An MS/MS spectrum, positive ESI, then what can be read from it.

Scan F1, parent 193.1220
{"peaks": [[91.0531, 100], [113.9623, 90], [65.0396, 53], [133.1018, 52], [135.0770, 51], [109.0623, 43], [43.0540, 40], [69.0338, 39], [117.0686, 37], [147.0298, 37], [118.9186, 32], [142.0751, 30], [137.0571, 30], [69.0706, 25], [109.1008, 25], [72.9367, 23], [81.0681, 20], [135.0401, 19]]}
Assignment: Ion formula C12H17O2+; adduct and structure open. Some main peaks are unassigned, so the spectrum may be mixed.

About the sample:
Source: Homo sapiens
Instrument: 6545 Q-TOF LC/MS
Dataset: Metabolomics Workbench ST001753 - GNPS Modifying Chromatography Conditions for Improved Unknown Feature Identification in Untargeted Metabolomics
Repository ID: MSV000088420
